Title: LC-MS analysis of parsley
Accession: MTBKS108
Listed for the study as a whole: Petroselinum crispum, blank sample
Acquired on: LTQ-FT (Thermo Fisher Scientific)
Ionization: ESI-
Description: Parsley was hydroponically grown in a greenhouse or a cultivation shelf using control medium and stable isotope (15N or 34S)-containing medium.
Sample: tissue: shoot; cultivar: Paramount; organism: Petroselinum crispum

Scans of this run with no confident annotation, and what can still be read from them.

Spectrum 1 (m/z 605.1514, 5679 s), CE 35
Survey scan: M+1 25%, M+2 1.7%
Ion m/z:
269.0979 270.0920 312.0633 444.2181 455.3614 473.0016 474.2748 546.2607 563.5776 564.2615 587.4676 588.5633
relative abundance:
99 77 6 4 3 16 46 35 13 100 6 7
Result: Tentative composition C28H29O15-. This scan alone may not settle the call. Much of the strong signal is not assigned to this ion.

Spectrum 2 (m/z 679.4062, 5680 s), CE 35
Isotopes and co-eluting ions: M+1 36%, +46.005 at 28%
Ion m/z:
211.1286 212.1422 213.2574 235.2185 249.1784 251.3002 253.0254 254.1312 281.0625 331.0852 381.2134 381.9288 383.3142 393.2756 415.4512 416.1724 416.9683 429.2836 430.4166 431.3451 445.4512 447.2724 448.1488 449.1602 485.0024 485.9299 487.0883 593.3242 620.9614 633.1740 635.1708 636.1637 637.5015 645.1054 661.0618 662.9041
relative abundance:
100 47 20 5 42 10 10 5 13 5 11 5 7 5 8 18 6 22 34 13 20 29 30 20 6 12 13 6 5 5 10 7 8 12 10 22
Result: Tentative composition C37H59O11-. This ion alone may not settle the call. Much of the strong signal is not assigned to this ion.

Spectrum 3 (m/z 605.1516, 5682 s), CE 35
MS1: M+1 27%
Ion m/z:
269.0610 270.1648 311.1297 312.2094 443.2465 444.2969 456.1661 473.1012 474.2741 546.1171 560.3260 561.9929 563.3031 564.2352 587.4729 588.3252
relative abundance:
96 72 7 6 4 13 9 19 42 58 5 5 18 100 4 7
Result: Tentative composition C28H29O15-. Much of the strong signal is not assigned to this ion.

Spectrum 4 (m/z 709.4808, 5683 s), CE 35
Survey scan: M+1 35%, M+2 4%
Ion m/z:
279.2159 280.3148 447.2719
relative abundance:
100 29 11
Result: Tentative composition C40H70O8P-. This scan alone may not settle the call.

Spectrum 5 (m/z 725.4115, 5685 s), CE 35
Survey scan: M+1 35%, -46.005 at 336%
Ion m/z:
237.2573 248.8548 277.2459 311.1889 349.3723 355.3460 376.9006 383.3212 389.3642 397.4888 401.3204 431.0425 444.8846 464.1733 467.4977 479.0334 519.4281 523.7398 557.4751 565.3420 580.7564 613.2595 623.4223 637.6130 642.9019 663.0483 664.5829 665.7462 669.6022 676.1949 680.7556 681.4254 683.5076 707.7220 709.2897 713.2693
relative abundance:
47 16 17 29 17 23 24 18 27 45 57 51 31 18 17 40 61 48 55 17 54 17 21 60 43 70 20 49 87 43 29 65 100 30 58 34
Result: Tentative composition C38H61O13-. Much of the strong signal is not assigned to this ion.

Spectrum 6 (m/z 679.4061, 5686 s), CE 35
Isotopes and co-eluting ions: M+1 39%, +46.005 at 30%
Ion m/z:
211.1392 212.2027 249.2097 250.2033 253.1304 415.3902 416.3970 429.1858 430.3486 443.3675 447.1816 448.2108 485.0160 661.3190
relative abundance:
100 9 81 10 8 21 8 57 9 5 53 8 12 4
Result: Tentative composition C37H59O11-. This ion alone may not settle the call. Much of the strong signal is not assigned to this ion.

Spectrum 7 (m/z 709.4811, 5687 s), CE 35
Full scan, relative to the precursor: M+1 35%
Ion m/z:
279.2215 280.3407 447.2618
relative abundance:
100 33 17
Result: Tentative composition C40H70O8P-. This scan alone may not settle the call. Much of the strong signal is not assigned to this ion.

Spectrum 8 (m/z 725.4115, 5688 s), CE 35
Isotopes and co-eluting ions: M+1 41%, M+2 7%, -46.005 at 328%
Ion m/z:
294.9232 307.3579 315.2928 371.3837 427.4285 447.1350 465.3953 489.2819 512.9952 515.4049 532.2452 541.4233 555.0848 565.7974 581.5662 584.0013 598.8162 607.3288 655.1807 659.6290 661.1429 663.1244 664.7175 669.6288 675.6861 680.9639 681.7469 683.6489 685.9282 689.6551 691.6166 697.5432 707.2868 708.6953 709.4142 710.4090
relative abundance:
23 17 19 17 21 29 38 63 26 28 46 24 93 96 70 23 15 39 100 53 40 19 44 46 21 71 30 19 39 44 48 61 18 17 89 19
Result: Tentative composition C38H61O13-. Much of the strong signal is not assigned to this ion.
